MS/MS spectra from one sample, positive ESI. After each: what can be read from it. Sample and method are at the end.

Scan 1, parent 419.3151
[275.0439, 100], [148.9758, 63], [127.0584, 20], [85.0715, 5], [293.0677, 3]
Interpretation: Tentative composition C26H43O4+. Much of the strong signal is not assigned to this ion. It comes off at 879 s.

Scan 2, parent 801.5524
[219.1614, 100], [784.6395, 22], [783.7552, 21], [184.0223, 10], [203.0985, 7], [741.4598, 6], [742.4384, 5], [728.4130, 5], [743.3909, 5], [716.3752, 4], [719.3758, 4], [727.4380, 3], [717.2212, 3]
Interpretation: [M+NH4]+ of C48H69N3O6; a weak lead is Irganox 3114, CC(C)(C)c1cc(Cn2c(=O)n(Cc3cc(C(C)(C)C)c(O)c(C(C)(C)C)c3)c(=O)n(Cc3cc(C(C)(C)C)c(O)c(C(C)(C)C)c3)c2=O)cc(C(C)(C)C)c1O or something close to it. A better scan would help confirm this. It comes off at 880 s.
Candidates for C48H69N3O6 [M+NH4]+, with the chance of each: Irganox 3114, CC(C)(C)c1cc(Cn2c(=O)n(Cc3cc(C(C)(C)C)c(O)c(C(C)(C)C)c3)c(=O)n(Cc3cc(C(C)(C)C)c(O)c(C(C)(C)C)c3)c2=O)cc(C(C)(C)C)c1O (0.28) | other (0.72)

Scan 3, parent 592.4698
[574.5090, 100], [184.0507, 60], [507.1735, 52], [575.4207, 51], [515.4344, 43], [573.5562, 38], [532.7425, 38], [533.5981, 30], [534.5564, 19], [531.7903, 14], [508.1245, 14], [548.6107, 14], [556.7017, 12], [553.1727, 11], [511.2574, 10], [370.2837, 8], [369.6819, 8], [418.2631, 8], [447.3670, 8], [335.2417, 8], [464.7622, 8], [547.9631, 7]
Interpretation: Ion formula C32H67NO6P+; adduct and structure open. A better scan would help confirm this. It comes off at 884 s.

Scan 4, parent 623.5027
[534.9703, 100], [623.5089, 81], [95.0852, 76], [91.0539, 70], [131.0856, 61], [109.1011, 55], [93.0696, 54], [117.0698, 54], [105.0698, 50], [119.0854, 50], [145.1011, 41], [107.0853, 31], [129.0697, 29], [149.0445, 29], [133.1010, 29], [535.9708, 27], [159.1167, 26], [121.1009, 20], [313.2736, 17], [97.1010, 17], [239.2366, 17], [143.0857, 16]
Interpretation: Low-mass fragments fit 131.0856 C10H11+, 119.0854 C9H11+, 117.0698 C9H9+, 109.1011 C8H13+, 105.0698 C8H9+, 95.0852 C7H11+, 93.0696 C7H9+, 91.0539 C7H7+. It comes off at 885 s.

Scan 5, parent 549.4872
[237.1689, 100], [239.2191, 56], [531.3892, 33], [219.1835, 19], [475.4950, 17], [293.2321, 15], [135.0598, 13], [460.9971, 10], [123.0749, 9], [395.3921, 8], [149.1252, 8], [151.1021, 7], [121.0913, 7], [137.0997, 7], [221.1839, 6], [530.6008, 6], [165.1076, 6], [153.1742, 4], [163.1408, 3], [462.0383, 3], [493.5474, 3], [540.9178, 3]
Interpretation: Ion formula C35H65O4+; adduct and structure open. A better scan would help confirm this. It comes off at 888 s.

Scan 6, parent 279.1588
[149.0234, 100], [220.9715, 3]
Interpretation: Likely formula C16H22O4 ([M+H]+, ion C16H23O4+). It comes off at 892 s.
Candidates for C16H22O4 [M+H]+, with the chance of each: Dibutyl phthalate, CCCCOC(=O)c1ccccc1C(=O)OCCCC (0.30) | Diisobutyl phthalate, CC(C)COC(=O)c1ccccc1C(=O)OCC(C)C (0.11) | MEHP, CCCCC(CC)COC(=O)c1ccccc1C(=O)O (0.07) | Octyl hydrogen phthalate, CCCCCCCCOC(=O)c1ccccc1C(=O)O (0.05) | other (0.47)

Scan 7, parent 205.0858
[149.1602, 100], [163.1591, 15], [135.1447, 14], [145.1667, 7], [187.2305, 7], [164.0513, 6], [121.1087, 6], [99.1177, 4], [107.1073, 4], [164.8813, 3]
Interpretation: Tentative composition C12H13O3+. A better scan would help confirm this. Much of the strong signal is not assigned to this ion. It comes off at 911 s.

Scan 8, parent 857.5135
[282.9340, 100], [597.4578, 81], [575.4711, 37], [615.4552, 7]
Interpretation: Tentative composition C43H79NaO13P+. Likely class: Glycerophospholipids. A better scan would help confirm this. It comes off at 918 s.

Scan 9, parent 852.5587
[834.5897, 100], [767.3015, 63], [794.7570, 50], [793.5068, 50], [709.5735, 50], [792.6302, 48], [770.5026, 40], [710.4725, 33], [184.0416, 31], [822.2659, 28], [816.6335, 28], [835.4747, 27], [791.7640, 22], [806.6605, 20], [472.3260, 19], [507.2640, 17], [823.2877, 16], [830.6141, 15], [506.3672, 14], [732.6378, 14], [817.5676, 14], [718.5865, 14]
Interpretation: Tentative composition C43H83NO13P+. This ion alone may not settle the call. Much of the strong signal is not assigned to this ion. It comes off at 922 s.

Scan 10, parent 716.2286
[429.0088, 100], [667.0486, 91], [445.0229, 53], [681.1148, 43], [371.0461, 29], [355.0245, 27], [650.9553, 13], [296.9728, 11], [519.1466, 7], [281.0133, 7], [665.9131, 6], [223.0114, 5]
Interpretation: Likely siloxane background ion. A better scan would help confirm this. It comes off at 925 s.

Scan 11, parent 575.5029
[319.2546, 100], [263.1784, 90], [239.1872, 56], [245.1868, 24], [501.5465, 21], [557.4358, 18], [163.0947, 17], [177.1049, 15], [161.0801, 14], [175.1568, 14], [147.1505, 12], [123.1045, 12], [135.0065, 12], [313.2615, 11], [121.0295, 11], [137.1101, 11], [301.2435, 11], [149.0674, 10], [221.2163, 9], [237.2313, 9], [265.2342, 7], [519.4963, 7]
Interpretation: Tentative composition C37H67O4+. A better scan would help confirm this. It comes off at 926 s.

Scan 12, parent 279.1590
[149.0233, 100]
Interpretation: Likely formula C16H22O4 ([M+H]+, ion C16H23O4+). Likely class: Benzene and substituted derivatives. A better scan would help confirm this. It comes off at 927 s.
Candidates for C16H22O4 [M+H]+, with the chance of each: Dibutyl phthalate, CCCCOC(=O)c1ccccc1C(=O)OCCCC (0.27) | Diisobutyl phthalate, CC(C)COC(=O)c1ccccc1C(=O)OCC(C)C (0.06) | Octyl hydrogen phthalate, CCCCCCCCOC(=O)c1ccccc1C(=O)O (0.06) | other (0.61)

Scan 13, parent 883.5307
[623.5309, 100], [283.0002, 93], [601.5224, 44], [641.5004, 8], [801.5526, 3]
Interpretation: Likely the lipid PI 38:6 (C47H79O13P, [M+H]+). A better scan would help confirm this. It comes off at 934 s.

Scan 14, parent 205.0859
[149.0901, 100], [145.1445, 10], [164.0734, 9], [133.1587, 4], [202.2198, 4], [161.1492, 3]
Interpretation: Tentative composition C12H13O3+. A better scan would help confirm this. Much of the strong signal is not assigned to this ion. It comes off at 936 s.

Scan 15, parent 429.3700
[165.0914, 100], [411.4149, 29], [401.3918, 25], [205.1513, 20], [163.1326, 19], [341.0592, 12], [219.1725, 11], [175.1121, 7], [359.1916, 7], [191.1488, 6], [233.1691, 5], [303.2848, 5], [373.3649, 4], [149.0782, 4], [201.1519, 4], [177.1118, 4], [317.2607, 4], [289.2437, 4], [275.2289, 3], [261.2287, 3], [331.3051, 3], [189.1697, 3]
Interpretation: Tentative composition C29H49O2+. A better scan would help confirm this. It comes off at 955 s.

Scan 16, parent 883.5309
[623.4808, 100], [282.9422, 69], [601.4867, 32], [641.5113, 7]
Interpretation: Likely formula C45H81O13P ([M+Na]+, ion C45H81NaO13P+). Likely class: Glycerophospholipids. A better scan would help confirm this. It comes off at 956 s.

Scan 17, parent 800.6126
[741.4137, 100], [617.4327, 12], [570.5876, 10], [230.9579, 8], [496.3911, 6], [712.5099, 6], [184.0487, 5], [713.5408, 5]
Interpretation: Tentative composition C45H87NO8P+. A better scan would help confirm this. Much of the strong signal is not assigned to this ion. It comes off at 969 s.

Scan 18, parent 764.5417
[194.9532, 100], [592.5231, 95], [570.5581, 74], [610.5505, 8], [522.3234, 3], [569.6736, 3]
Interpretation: Tentative composition C40H79NO10P+. A better scan would help confirm this. It comes off at 972 s.

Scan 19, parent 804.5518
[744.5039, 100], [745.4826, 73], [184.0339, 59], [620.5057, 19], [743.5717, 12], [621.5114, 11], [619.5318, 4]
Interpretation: Tentative composition C46H79NO8P+. A better scan would help confirm this. It comes off at 979 s.

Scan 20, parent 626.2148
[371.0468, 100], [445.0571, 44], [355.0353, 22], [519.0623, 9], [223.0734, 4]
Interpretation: Likely siloxane background ion. A better scan would help confirm this. It comes off at 981 s.

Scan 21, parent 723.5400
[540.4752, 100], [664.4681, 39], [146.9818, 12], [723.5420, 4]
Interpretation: Losses from the precursor: C3H9N to 664.4681. Assigned ions: 664.4681 C36H68NNaO6P+, 146.9818 C2H5NaO4P+. Tentatively the lipid SM 34:2;O2 (C39H77N2O6P, [M+Na]+). It comes off at 983 s.

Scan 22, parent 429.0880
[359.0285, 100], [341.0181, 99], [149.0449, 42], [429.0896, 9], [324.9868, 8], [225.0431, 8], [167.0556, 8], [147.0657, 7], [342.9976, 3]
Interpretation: Likely siloxane background ion. It comes off at 989 s.

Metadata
MS platform: LTQ Velos ETD
Study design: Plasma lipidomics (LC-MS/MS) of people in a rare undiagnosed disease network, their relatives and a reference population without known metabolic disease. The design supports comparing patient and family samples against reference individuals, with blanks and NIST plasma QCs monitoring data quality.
Method: LC-MS/MS lipidomics positive mode
Run type: pooled QC
Dataset: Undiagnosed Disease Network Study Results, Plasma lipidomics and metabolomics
